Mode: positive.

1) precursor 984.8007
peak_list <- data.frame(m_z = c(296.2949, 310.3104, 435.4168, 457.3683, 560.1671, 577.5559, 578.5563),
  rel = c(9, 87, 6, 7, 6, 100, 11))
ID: Ion formula probably C62H107NNaO6+. This ion alone may not settle the call. Eluted at 20.4 min. Collision energy 30.
Fragment ions: m/z 296.2949 C19H38NO+; m/z 310.3104 C20H40NO+; m/z 435.4168 C27H56NaO2+; m/z 577.5559 C38H73O3+

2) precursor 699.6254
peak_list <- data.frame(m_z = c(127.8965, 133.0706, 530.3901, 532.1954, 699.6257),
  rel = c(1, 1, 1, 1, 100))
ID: Ion formula probably C44H84NaO4+. This ion alone may not settle the call. Eluted at 20.4 min. Collision energy 30.

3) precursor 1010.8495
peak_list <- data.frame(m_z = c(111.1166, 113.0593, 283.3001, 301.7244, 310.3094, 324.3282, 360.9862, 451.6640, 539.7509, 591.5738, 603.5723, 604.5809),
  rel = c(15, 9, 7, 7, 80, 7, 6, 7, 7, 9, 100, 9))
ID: Fragments with one fitting formula: 113.0593 C6H9O2+, 111.1166 C8H15+. Eluted at 20.4 min. Collision energy 30.

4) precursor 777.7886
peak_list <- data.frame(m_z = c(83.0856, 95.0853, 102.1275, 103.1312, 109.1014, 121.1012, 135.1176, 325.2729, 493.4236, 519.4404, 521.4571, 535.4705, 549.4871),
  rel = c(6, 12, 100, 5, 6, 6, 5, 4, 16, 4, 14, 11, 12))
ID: Fragments with one fitting formula: 121.1012 C9H13+, 109.1014 C8H13+, 102.1275 C6H16N+, 95.0853 C7H11+, 83.0856 C6H11+. Eluted at 20.4 min. Collision energy 30.

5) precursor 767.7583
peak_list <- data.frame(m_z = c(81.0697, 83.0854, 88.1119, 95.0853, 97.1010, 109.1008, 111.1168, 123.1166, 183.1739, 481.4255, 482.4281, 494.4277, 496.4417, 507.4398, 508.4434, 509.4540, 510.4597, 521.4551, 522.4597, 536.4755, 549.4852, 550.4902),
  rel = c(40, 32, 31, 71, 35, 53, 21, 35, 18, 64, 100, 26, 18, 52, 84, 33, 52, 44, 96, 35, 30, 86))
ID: Ion formula probably C48H99N2O4+. This ion alone may not settle the call. Much of the strong signal is not assigned to this ion. The spectrum may be mixed. Eluted at 20.4 min. Collision energy 30.

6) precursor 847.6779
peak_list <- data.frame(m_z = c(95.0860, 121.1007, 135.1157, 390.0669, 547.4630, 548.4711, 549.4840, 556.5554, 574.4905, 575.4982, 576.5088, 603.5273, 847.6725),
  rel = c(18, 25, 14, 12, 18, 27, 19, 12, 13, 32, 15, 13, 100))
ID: Ion formula C53H92NaO6+; adduct and structure open. Likely class: Glycerolipids. This ion alone may not settle the call. The spectrum may be mixed. Eluted at 20.4 min. Collision energy 30.
Fragment ions: m/z 95.0860 C7H11+; m/z 121.1007 C9H13+; m/z 135.1157 C10H15+; m/z 549.4840 C33H66NaO4+; m/z 847.6725 C53H92NaO6+ precursor

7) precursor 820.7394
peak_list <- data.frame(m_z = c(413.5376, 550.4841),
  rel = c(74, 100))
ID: Ion formula probably C51H98NO6+. This scan alone may not settle the call. Eluted at 20.4 min. Collision energy 30.

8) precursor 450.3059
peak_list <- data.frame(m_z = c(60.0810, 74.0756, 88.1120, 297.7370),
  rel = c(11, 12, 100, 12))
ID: Ion formula probably C22H44NO8+. This ion alone may not settle the call. Eluted at 20.4 min. Collision energy 30.
Fragment ions: m/z 60.0810 C3H10N+; m/z 88.1120 C5H14N+

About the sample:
Source: Caenorhabditis elegans
Mass spectrometer: Thermo Orbitrap ID-X Tribrid
Genotype: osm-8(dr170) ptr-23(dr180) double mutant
Medium: NGM plates with OP50, 51 mM NaCl
Material: whole worms (day 1 adults)
Method: positive mode lipidomics, C18
Time: day 1 adult
Sample: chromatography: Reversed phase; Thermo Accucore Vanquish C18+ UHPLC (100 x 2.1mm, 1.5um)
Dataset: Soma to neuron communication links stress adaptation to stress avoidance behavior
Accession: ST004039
